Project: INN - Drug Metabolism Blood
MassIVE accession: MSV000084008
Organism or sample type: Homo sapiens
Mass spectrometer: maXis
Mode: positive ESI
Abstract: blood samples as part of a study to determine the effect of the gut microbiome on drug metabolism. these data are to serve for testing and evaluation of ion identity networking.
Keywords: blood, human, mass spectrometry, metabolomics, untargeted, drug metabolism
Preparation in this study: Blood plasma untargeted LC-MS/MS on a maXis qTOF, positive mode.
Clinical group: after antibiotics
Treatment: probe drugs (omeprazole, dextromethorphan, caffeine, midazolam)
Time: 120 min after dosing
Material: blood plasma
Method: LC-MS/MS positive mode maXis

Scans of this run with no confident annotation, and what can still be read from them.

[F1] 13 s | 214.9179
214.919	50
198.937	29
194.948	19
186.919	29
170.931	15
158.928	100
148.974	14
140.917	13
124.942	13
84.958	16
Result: Reads as inorganic or metal-containing ion. A better scan would help confirm this. (p = 0.77)

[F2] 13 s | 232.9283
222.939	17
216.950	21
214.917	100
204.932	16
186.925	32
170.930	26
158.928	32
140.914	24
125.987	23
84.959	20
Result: Reads as inorganic or metal-containing ion. (p = 0.80)

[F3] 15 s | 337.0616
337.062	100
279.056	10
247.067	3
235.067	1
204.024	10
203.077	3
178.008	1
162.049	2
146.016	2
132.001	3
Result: Ranked ion formulas (unconfirmed): C13H13N4O5S+ (score 0.10, explains 93%). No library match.

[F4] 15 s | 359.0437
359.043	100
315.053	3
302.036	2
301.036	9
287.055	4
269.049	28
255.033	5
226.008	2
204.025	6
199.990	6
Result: Losses from the precursor: CO2 to 315.053. Ranked ion formulas (unconfirmed): C15H11N4O5S+ (score 0.13, explains 90%). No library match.

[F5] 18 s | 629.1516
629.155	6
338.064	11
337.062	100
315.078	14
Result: Ranked ion formulas (unconfirmed): C30H29O15+ (score 0.33, explains 100%). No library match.

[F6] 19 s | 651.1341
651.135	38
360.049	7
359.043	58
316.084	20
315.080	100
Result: Ranked ion formulas (unconfirmed): C30H28NaO15+ (score 0.25, explains 97%). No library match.

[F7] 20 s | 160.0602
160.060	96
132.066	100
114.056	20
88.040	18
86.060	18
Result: The ion is C6H10NO4+. A better scan would help confirm this. (p = 0.94).
Peak assignments: m/z 160.060 precursor; m/z 132.066 C5H10NO3+; m/z 114.056 C5H8NO2+; m/z 88.040 C3H6NO2+; m/z 86.060 C4H8NO+

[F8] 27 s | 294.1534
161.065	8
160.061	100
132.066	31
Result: Ion C12H24NO7+, likely [M+H]+ of C12H23NO7; structure open. (p = 0.77).
Peak assignments: m/z 160.061 C6H10NO4+; m/z 132.066 C5H10NO3+

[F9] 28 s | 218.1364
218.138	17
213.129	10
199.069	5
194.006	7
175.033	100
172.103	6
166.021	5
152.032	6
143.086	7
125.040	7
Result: Tentative composition C10H20NO4+. A better scan would help confirm this. Some main peaks are unassigned, so the spectrum may be mixed.

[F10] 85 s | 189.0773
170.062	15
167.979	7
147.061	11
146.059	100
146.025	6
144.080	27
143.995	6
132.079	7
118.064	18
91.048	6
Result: Ranked ion formulas (unconfirmed): C8H13O5+ (score 0.11, explains 33%); C9H9N4O+ (score 0.10, explains 28%). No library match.

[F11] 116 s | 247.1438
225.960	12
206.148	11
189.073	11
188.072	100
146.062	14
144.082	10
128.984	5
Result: The ion is C14H19N2O2+. A better scan would help confirm this. (p = 0.98).
Peak assignments: m/z 188.072 C11H10NO2+; m/z 144.082 C10H10N+

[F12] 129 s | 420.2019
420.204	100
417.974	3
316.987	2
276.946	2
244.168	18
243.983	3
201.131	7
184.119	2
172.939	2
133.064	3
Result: Tentatively O=C(O)C1OC(Oc2ccc3c(c2)C24CCCCC2C(C3)NCC4)C(O)C(O)C1O or a related isomer (C22H29NO7, [M+H]+). (p = 0.60).
Ranked candidates for C22H29NO7 [M+H]+: O=C(O)C1OC(Oc2ccc3c(c2)C24CCCCC2C(C3)NCC4)C(O)C(O)C1O 60%; not listed 40%
Peak assignments: m/z 420.204 precursor; m/z 244.168 C16H22NO+; m/z 133.064 C9H9O+

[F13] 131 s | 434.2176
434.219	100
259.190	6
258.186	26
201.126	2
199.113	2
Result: Tentatively dextrorphan O-glucuronide, CN1CCC23CCCCC2C1Cc1ccc(OC2OC(C(=O)O)C(O)C(O)C2O)cc13 or a related isomer (C23H31NO7, [M+H]+). (p = 0.68).
Ranked candidates for C23H31NO7 [M+H]+: dextrorphan O-glucuronide, CN1CCC23CCCCC2C1Cc1ccc(OC2OC(C(=O)O)C(O)C(O)C2O)cc13 68%; C[N+]1(C2OC(C(=O)[O-])C(O)C(O)C2O)CCC23CCCCC2C1Cc1ccc(O)cc13 (in silico) 3%; not listed 29%
Peak assignments: m/z 434.219 precursor; m/z 258.186 C17H24NO+; m/z 201.126 C14H17O+; m/z 199.113 C14H15O+

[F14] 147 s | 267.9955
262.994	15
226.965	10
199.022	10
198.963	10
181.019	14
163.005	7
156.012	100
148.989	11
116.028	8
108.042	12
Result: Ranked ion formulas (unconfirmed): C10H7ClN3O2S+ (score 0.33, explains 74%). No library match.

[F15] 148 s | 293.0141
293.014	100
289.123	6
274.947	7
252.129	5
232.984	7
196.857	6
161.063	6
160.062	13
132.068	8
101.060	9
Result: Tentative composition C9H10N4NaO2S2+. This ion alone may not settle the call.

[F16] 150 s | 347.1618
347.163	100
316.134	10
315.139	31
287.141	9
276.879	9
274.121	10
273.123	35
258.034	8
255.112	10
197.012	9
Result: The ion is C18H23N2O5+. A better scan would help confirm this.

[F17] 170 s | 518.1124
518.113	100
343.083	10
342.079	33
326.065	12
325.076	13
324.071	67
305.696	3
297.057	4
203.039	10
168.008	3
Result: Tentatively 1-hydroxymidazolam beta-glucuronide, O=C(O)C1OC(OCc2ncc3n2-c2ccc(Cl)cc2C(c2ccccc2F)=NC3)C(O)C(O)C1O or a related isomer (C24H21ClFN3O7, [M+H]+). Likely class: Benzodiazepines. (p = 0.64).
Ranked candidates for C24H21ClFN3O7 [M+H]+: 1-hydroxymidazolam beta-glucuronide, O=C(O)C1OC(OCc2ncc3n2-c2ccc(Cl)cc2C(c2ccccc2F)=NC3)C(O)C(O)C1O 64%; 4-hydroxymidazolam beta-glucuronide, Cc1ncc2n1-c1ccc(Cl)cc1C(c1ccccc1F)=NC2OC1OC(C(=O)O)C(O)C(O)C1O 5%; not listed 31%

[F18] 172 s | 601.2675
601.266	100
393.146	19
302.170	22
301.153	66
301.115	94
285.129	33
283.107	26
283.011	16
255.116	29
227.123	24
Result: Tentative composition C33H37N4O7+. A better scan would help confirm this. (p = 0.69).
Peak assignments: m/z 601.266 precursor; m/z 302.170 C13H24N3O5+; m/z 285.129 C21H17O+; m/z 227.123 C7H19N2O6+

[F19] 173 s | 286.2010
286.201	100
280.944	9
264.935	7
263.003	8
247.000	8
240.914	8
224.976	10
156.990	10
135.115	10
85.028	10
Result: The ion is C15H28NO4+. A better scan would help confirm this.

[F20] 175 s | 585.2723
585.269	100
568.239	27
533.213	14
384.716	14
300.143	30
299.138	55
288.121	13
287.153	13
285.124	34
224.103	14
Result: Tentative composition C33H37N4O6+. A better scan would help confirm this. (p = 0.82).
Peak assignments: m/z 585.269 precursor; m/z 568.239 C33H34N3O6+; m/z 533.213 C32H29N4O4+; m/z 300.143 C14H22NO6+; m/z 285.124 C16H17N2O3+; m/z 224.103 C10H14N3O3+

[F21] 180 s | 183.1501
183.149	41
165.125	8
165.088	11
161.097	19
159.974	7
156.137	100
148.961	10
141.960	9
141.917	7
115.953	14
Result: Ion C10H19N2O+, likely [M+H]+ of C10H18N2O; structure open. A better scan would help confirm this. (p = 0.75).
Peak assignments: m/z 183.149 precursor; m/z 156.137 C9H18NO+

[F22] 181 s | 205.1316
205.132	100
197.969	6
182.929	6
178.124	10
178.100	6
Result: The ion is C10H18N2NaO+. A better scan would help confirm this.

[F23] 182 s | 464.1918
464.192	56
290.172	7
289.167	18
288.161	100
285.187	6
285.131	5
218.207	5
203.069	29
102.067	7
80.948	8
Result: Ion C23H30NO9+, likely [M+H]+ of C23H29NO9; structure open. (p = 0.88).
Ranked candidates for C23H29NO9 [M+H]+: COc1cc(C=CC=CC(=O)N2CCCCC2)ccc1OC1OC(C(=O)O)C(O)C(O)C1O (in silico) 20%; not listed 80%
Peak assignments: m/z 464.192 precursor; m/z 288.161 C17H22NO3+; m/z 285.187 C19H25O2+; m/z 285.131 C14H21O6+; m/z 203.069 C12H11O3+

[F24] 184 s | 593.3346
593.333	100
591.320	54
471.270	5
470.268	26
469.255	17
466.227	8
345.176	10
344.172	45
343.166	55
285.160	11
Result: Tentative composition C33H45N4O6+. Likely class: Tetrapyrroles and derivatives. (p = 0.69).
Ranked candidates for C33H44N4O6 [M+H]+: Urobilinogen, CCC1=C(C)C(Cc2[nH]c(Cc3[nH]c(CC4NC(=O)C(C)=C4CC)c(C)c3CCC(=O)O)c(CCC(=O)O)c2C)NC1=O 46%; not listed 54%
Peak assignments: m/z 593.333 precursor; m/z 469.255 C28H37O6+; m/z 466.227 C27H32NO6+; m/z 285.160 C17H21N2O2+

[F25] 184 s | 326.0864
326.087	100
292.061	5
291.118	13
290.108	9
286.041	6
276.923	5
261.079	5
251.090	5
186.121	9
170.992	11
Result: Tentatively Midazolam, Cc1ncc2n1-c1ccc(Cl)cc1C(c1ccccc1F)=NC2 (C18H13ClFN3, [M+H]+).

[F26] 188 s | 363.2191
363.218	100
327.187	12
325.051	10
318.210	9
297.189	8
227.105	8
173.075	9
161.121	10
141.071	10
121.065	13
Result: The ion is C21H31O5+. A better scan would help confirm this.

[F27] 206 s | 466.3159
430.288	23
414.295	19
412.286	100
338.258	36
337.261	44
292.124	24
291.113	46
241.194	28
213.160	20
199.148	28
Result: Tentatively glycocholic acid, CC(CCC(=O)NCC(=O)O)C1CCC2C3C(O)CC4CC(O)CCC4(C)C3CC(O)C12C or a related isomer (C26H43NO6, [M+H]+).

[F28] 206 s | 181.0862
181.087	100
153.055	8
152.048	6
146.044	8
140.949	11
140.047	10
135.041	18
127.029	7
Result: The ion is C10H13O3+. A better scan would help confirm this.

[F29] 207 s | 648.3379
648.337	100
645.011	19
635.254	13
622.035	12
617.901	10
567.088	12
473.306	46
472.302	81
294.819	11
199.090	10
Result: Tentative composition C32H51NNaO11+. A better scan would help confirm this. (p = 0.80).
Ranked candidates for C32H51NO11 [M+Na]+: CC(CCC(=O)NCC(=O)O)C1CCC2C3CCC4CC(OC5OC(C(=O)O)C(O)C(O)C5O)CCC4(C)C3CC(O)C12C (in silico) 6%; Glycochenodeoxycholic acid 3-glucuronide, CC(CCC(=O)NCC(=O)O)C1CCC2C3C(O)CC4CC(OC5OC(C(=O)O)C(O)C(O)C5O)CCC4(C)C3CCC12C 4%; not listed 90%
Peak assignments: m/z 648.337 precursor; m/z 472.302 C26H43NNaO5+

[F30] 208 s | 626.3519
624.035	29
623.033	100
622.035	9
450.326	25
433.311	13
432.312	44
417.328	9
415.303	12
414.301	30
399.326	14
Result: Ion C32H52NO11+, likely [M+H]+ of C32H51NO11; structure open. (p = 0.94).
Ranked candidates for C32H51NO11 [M+H]+: Glycochenodeoxycholic acid 3-glucuronide, CC(CCC(=O)NCC(=O)O)C1CCC2C3C(O)CC4CC(OC5OC(C(=O)O)C(O)C(O)C5O)CCC4(C)C3CCC12C 24%; CC(CCC(=O)NCC(=O)O)C1CCC2C3CCC4CC(OC5OC(C(=O)O)C(O)C(O)C5O)CCC4(C)C3CC(O)C12C (in silico) 5%; not listed 71%
Peak assignments: m/z 450.326 C26H44NO5+; m/z 432.312 C26H42NO4+; m/z 414.301 C26H40NO3+; m/z 399.326 C27H43O2+

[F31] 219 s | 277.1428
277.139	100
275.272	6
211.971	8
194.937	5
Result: Tentative composition C14H22NaO4+. This ion alone may not settle the call.

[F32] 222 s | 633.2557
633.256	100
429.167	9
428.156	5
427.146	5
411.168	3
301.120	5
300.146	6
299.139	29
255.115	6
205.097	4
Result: Tentative composition C33H37N4O9+. This spectrum alone may not be enough to confirm it. (p = 0.61).
Peak assignments: m/z 633.256 precursor; m/z 300.146 C14H22NO6+; m/z 299.139 C17H19N2O3+; m/z 205.097 C11H13N2O2+

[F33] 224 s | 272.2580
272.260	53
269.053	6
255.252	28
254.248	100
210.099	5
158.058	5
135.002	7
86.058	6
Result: The ion is C16H34NO2+. A better scan would help confirm this. (p = 0.95).
Ranked candidates for C16H33NO2 [M+H]+: 3-dehydrohexadecasphinganine, CCCCCCCCCCCCCC(=O)C(N)CO 14%; not listed 86%
Peak assignments: m/z 272.260 precursor; m/z 254.248 C16H32NO+; m/z 86.058 C4H8NO+

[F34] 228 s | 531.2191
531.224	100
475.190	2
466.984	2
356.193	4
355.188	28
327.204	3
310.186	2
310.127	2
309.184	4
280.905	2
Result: Tentative composition C26H36NaO10+. (p = 0.52).
Peak assignments: m/z 531.224 precursor; m/z 475.190 C23H32NaO9+; m/z 355.188 C20H28NaO4+; m/z 327.204 C14H31O8+
